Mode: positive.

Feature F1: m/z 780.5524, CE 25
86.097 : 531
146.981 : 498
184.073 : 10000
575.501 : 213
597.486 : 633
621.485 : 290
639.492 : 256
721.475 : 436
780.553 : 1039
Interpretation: Tentative composition C42H80NNaO8P+. Likely class: Glycerophospholipids. Another ion of the same compound would help confirm this. Confidence 0.86. Retention 354 s.
Annotated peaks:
  m/z 86.097 C5H12N+
  m/z 146.981 C2H5NaO4P+
  m/z 780.553 precursor

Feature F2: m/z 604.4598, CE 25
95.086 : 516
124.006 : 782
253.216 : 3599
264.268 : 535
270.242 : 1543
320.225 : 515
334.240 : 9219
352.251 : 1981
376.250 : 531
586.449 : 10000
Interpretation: C33H66NO6S+; most likely C33H65NO6S as [M+H]+. No structure assigned. Likely class: Fatty Acyls. Confidence 0.82. Retention 356 s.
Annotated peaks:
  m/z 95.086 C7H11+
  m/z 124.006 C2H6NO3S+
  m/z 253.216 C16H29O2+
  m/z 264.268 C18H34N+
  m/z 270.242 C16H32NO2+
  m/z 320.225 C16H34NO3S+
  m/z 352.251 C17H38NO4S+
  m/z 586.449 C33H64NO5S+ loss of H2O

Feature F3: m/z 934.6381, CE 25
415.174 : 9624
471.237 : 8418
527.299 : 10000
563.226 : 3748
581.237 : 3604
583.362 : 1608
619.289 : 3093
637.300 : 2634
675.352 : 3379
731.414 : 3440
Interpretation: [M+NH4]+ of C56H84O10; best candidate, uncertain: CC(C)(C)c1cc(CCC(=O)OCC(CO)(COC(=O)CCc2cc(C(C)(C)C)c(O)c(C(C)(C)C)c2)COC(=O)CCc2cc(C(C)(C)C)c(O)c(C(C)(C)C)c2)cc(C(C)(C)C)c1O. Confidence 0.70. Retention 357 s.
Candidates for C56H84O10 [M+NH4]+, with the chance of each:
  CC(C)(C)c1cc(CCC(=O)OCC(CO)(COC(=O)CCc2cc(C(C)(C)C)c(O)c(C(C)(C)C)c2)COC(=O)CCc2cc(C(C)(C)C)c(O)c(C(C)(C)C)c2)cc(C(C)(C)C)c1O, p=70%
  something else, p=30%
Annotated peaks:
  m/z 415.174 C23H27O7+
  m/z 471.237 C27H35O7+
  m/z 527.299 C31H43O7+
  m/z 581.237 C32H37O10+
  m/z 583.362 C35H51O7+
  m/z 637.300 C36H45O10+

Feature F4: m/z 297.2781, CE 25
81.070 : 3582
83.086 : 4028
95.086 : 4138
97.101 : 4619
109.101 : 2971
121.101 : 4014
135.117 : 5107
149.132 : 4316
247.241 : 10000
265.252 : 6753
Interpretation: C19H37O2+; most likely C19H36O2 as [M+H]+. No structure assigned. Likely class: Fatty Acyls. Confidence 0.84. Retention 357 s.
Annotated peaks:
  m/z 81.070 C6H9+
  m/z 83.086 C6H11+
  m/z 95.086 C7H11+
  m/z 97.101 C7H13+
  m/z 109.101 C8H13+ loss of C11H24O2
  m/z 121.101 C9H13+ loss of C10H24O2
  m/z 135.117 C10H15+ loss of C9H22O2
  m/z 149.132 C11H17+ loss of C8H20O2
  m/z 247.241 C18H31+ loss of CH6O2

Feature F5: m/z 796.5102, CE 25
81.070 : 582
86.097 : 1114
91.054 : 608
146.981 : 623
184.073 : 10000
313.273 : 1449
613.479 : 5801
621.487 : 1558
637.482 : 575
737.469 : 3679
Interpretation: Tentative composition C43H75NO10P+. Confidence 0.64. Retention 357 s.
Annotated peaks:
  m/z 81.070 C6H9+
  m/z 86.097 C5H12N+
  m/z 91.054 C7H7+
  m/z 184.073 C5H15NO4P+

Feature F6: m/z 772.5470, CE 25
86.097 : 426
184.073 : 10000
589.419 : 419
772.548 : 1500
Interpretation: Probably PC 34:3;O, C42H78NO9P, as [M+H]+. Confidence 0.86. Retention 357 s.
Annotated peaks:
  m/z 86.097 C5H12N+
  m/z 184.073 C5H15NO4P+
  m/z 772.548 precursor

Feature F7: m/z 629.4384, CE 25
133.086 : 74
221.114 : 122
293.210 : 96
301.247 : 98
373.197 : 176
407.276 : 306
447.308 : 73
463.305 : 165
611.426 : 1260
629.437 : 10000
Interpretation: No annotation. Retention 357 s.

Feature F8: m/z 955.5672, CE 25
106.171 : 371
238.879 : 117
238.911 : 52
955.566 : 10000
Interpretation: Tentative composition C56H84KO10+. Another ion of the same compound would help confirm this. Retention 358 s.

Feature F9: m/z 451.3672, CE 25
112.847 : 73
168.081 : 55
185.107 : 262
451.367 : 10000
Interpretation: Tentative composition C30H47N2O+. Likely class: Benzene and substituted derivatives. Confidence 0.59. Retention 358 s.
Candidates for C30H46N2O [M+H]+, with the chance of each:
  N',N'-diphenyloctadecanehydrazide, CCCCCCCCCCCCCCCCCC(=O)NN(c1ccccc1)c1ccccc1, p=18%
  N-(4-anilinophenyl)octadecanamide, CCCCCCCCCCCCCCCCCC(=O)Nc1ccc(Nc2ccccc2)cc1, p=8%
  CCCCCCCCCCCCCCCCCC(=O)Nc1ccc(-c2ccc(N)cc2)cc1 (in silico), p=3%
  something else, p=71%
Annotated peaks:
  m/z 168.081 C12H10N+
  m/z 185.107 C12H13N2+
  m/z 451.367 precursor

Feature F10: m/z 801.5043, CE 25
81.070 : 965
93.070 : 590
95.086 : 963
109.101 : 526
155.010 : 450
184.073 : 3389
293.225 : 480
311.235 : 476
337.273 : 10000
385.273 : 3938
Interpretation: Fragments with one fitting formula: 109.101 C8H13+, 95.086 C7H11+, 93.070 C7H9+, 81.070 C6H9+. Retention 359 s.

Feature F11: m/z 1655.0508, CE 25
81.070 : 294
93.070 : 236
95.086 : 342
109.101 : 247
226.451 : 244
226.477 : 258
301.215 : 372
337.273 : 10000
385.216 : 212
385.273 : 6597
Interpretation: Tentative composition C92H154NO20P2+. Retention 361 s.
Annotated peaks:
  m/z 337.273 C21H37O3+

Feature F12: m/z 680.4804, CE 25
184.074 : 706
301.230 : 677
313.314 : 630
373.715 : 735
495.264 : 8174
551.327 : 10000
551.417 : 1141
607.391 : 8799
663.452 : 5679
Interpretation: Likely Tris(2,4-di-tert-butylphenyl)phosphate, CC(C)(C)c1ccc(OP(=O)(Oc2ccc(C(C)(C)C)cc2C(C)(C)C)Oc2ccc(C(C)(C)C)cc2C(C)(C)C)c(C(C)(C)C)c1 or a close isomer (C42H63O4P, [M+NH4]+). Likely class: Organic phosphoric acids and derivatives. Confidence 0.75. Retention 361 s.
Candidates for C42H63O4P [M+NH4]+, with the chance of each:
  Tris(2,4-di-tert-butylphenyl)phosphate, CC(C)(C)c1ccc(OP(=O)(Oc2ccc(C(C)(C)C)cc2C(C)(C)C)Oc2ccc(C(C)(C)C)cc2C(C)(C)C)c(C(C)(C)C)c1, p=35%
  tris(3,5-ditert-butylphenyl) phosphate, CC(C)(C)c1cc(OP(=O)(Oc2cc(C(C)(C)C)cc(C(C)(C)C)c2)Oc2cc(C(C)(C)C)cc(C(C)(C)C)c2)cc(C(C)(C)C)c1, p=4%
  something else, p=61%
Annotated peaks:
  m/z 184.074 C5H15NO4P+
  m/z 551.327 C34H48O4P+ loss of C8H19N
  m/z 607.391 C38H56O4P+ loss of C4H11N
  m/z 663.452 C42H64O4P+ loss of NH3

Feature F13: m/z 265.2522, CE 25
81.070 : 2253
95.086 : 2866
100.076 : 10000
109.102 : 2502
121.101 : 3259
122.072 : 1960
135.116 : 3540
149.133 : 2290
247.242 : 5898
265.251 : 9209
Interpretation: Losses from the precursor: H2O to 247.242. Fragments with one fitting formula: 149.133 C11H17+, 121.101 C9H13+, 109.102 C8H13+, 95.086 C7H11+, 81.070 C6H9+. Retention 361 s.

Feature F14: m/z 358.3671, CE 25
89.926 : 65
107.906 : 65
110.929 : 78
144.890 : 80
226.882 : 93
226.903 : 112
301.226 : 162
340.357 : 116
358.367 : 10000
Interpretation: Tentative composition C22H48NO2+. Retention 362 s.

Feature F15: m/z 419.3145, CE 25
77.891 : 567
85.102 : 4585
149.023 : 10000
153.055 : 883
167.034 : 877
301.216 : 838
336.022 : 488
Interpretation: C26H43O4+; most likely C26H42O4 as [M+H]+. No structure assigned. Likely class: Benzene and substituted derivatives. Confidence 0.98. Retention 363 s.
Candidates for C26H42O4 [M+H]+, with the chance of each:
  Diisononyl phthalate, CC(C)CCCCCCOC(=O)c1ccccc1C(=O)OCCCCCCC(C)C, p=30%
  Bis(3,5,5-trimethylhexyl) phthalate, CC(CCOC(=O)c1ccccc1C(=O)OCCC(C)CC(C)(C)C)CC(C)(C)C, p=6%
  Dinonyl phthalate, CCCCCCCCCOC(=O)c1ccccc1C(=O)OCCCCCCCCC, p=5%
  something else, p=59%
Annotated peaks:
  m/z 85.102 C6H13+
  m/z 149.023 C8H5O3+
  m/z 153.055 C8H9O3+
  m/z 167.034 C8H7O4+
  m/z 301.216 C20H29O2+ loss of C6H14O2

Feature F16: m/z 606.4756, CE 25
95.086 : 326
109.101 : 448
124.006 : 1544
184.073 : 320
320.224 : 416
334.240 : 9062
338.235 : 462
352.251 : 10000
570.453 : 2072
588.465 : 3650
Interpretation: C33H68NO6S+; most likely C33H67NO6S as [M+H]+. No structure assigned. Likely class: Fatty Acyls. Confidence 0.85. Retention 363 s.
Candidates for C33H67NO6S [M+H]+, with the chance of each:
  CC(C)CCCCCCCCCCCC(O)C(=O)NC(CS(=O)(=O)O)C(O)CCCCCCCCCCCC(C)C (in silico), p=7%
  CCCCCCCCCCCCCCC(O)C(=O)NC(CS(=O)(=O)O)C(O)CCCCCCCCCCCCCC, p=4%
  something else, p=89%
Annotated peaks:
  m/z 109.101 C8H13+
  m/z 124.006 C2H6NO3S+
  m/z 320.224 C19H30NO3+
  m/z 334.240 C17H36NO3S+
  m/z 352.251 C17H38NO4S+
  m/z 588.465 C33H66NO5S+ loss of H2O

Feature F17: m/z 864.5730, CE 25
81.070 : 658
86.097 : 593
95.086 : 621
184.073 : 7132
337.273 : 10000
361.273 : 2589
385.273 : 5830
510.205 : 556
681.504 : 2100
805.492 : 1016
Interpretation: Fragments with one fitting formula: 95.086 C7H11+, 86.097 C5H12N+, 81.070 C6H9+. Retention 364 s.

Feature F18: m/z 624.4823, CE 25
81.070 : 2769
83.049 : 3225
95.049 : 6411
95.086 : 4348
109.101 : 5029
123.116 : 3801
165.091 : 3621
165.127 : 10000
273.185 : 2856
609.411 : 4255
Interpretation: Tentative formulas, best first: C36H66NO7+ (90% of fragment height). If C36H66NO7+: fragment formulas: 273.185 C18H25O2+, 165.127 C11H17O+, 165.091 C10H13O2+, 123.116 C9H15+, 109.101 C8H13+, 95.086 C7H11+, 95.049 C6H7O+, 83.049 C5H7O+, 81.070 C6H9+. Retention 364 s.

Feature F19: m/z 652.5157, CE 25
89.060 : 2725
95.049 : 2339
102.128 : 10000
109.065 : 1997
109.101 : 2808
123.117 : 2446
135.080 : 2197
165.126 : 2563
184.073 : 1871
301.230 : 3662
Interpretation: Fragments with one fitting formula: 123.117 C9H15+, 109.101 C8H13+, 109.065 C7H9O+, 102.128 C6H16N+, 95.049 C6H7O+, 89.060 C4H9O2+. Possible markers: 89.060 (polyethylene glycol unit). Retention 365 s.

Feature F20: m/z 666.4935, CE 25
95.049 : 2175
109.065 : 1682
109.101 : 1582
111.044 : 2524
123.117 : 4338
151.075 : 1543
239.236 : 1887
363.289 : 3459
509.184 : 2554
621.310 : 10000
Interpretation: Fragments with one fitting formula: 123.117 C9H15+, 111.044 C6H7O2+, 109.101 C8H13+, 95.049 C6H7O+. Retention 367 s.

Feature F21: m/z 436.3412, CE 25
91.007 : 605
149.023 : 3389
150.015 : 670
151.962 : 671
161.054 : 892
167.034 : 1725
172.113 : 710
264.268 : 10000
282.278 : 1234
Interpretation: Tentative composition C26H46NO4+. Likely class: Benzene and substituted derivatives. This scan alone may not settle the call. Confidence 0.75. Retention 368 s.
Annotated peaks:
  m/z 149.023 C8H5O3+
  m/z 167.034 C8H7O4+
  m/z 172.113 C12H14N+
  m/z 264.268 C18H34N+ loss of C8H12O4

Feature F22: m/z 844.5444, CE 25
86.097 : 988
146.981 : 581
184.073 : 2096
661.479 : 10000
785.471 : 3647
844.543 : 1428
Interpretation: Probably PC 38:6;O, C46H80NO9P, as [M+Na]+. Confidence 0.80. Retention 369 s.
Annotated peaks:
  m/z 86.097 C5H12N+
  m/z 146.981 C2H5NaO4P+
  m/z 785.471 C43H71NaO9P+ loss of C3H9N
  m/z 844.543 precursor

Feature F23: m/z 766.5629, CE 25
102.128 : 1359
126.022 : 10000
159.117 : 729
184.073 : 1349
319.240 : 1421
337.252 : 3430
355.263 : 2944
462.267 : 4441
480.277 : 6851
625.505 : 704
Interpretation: Fragments with one fitting formula: 159.117 C12H15+, 102.128 C6H16N+. Retention 370 s.

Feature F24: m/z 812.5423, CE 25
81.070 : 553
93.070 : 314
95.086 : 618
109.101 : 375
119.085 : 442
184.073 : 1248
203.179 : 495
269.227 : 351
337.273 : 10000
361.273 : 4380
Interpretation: Composition C44H79NO10P+; not identified further. Retention 373 s.

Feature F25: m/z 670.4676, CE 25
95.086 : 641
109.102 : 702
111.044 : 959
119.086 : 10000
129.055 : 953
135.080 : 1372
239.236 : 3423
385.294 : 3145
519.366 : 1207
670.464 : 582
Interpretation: C40H64NO7+; most likely C40H60O7 as [M+NH4]+. No structure assigned. Confidence 0.78. Retention 374 s.
Annotated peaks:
  m/z 95.086 C7H11+
  m/z 109.102 C8H13+
  m/z 111.044 C6H7O2+
  m/z 119.086 C9H11+
  m/z 129.055 C6H9O3+
  m/z 135.080 C9H11O+
  m/z 239.236 C16H31O+
  m/z 385.294 C22H41O5+
  m/z 670.464 precursor

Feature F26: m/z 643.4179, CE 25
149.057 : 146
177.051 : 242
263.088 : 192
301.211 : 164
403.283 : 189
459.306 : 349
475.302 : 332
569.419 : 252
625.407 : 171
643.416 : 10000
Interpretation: Tentative composition C36H60NaO8+. Another ion of the same compound would help confirm this. Retention 374 s.

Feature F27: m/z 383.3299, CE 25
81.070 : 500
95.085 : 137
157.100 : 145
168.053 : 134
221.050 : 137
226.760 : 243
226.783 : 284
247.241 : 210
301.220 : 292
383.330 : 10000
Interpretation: Composition C27H43O+; not identified further. This scan alone may not settle the call. Retention 375 s.

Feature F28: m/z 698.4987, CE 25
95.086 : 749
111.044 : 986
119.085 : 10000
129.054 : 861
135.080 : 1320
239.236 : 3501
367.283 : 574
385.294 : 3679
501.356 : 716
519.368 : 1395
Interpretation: Fragments with one fitting formula: 119.085 C9H11+, 95.086 C7H11+. Retention 376 s.

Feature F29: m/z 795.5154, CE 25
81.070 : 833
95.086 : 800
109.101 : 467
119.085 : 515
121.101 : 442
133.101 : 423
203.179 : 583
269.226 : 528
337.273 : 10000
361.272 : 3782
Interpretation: Composition C44H76O10P+; not identified further. Retention 376 s.

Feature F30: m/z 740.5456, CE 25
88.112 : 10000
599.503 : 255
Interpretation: Fragments with one fitting formula: 88.112 C5H14N+. Tentative formulas, best first: C45H74NO7+ (100% of fragment height); C38H79NO10P+ (100% of fragment height). Top candidate: [M+H]+ of C45H73NO7. Retention 376 s.

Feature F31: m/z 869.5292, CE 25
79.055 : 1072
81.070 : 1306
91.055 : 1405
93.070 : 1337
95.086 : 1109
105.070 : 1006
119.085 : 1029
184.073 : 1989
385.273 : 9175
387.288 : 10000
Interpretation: Tentative composition C50H78O10P+. Retention 378 s.
Annotated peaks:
  m/z 79.055 C6H7+
  m/z 81.070 C6H9+
  m/z 91.055 C7H7+
  m/z 93.070 C7H9+
  m/z 95.086 C7H11+
  m/z 105.070 C8H9+
  m/z 119.085 C9H11+
  m/z 184.073 C9H12O4+•
  m/z 387.288 C25H39O3+

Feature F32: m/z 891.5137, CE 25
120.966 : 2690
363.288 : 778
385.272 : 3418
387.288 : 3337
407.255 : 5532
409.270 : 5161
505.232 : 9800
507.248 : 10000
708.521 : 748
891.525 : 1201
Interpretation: C50H77NaO10P+; most likely C50H77O10P as [M+Na]+. No structure assigned. Likely class: Glycerophospholipids. Confidence 0.78. Retention 378 s.
Annotated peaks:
  m/z 363.288 C21H40NaO3+
  m/z 387.288 C23H40NaO3+
  m/z 505.232 C25H39NaO7P+
  m/z 507.248 C25H41NaO7P+
  m/z 891.525 precursor

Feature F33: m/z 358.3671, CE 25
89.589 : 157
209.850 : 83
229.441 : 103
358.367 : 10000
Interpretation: Tentative composition C22H48NO2+. This scan alone may not settle the call. Retention 379 s.

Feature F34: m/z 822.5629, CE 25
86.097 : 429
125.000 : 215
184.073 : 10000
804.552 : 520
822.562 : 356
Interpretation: Probably PC 38:6;O, C46H80NO9P, as [M+H]+. Confidence 0.88. Retention 380 s.
Annotated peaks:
  m/z 86.097 C5H12N+
  m/z 184.073 C5H15NO4P+
  m/z 804.552 C46H79NO8P+ loss of H2O
  m/z 822.562 precursor

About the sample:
Organism or sample type: Mus musculus
Instrument: Thermo Q Exactive Plus Orbitrap
This injection: material: liver; time: 3 h NAC; genotype: wild type; method: positive mode, reversed phase C18; treatment: 24 h fasting then N-acetylcysteine; chromatography: Reversed phase; ACQUITY UPLC CSH C18 (100 x 2.1mm,1.7um)
Project: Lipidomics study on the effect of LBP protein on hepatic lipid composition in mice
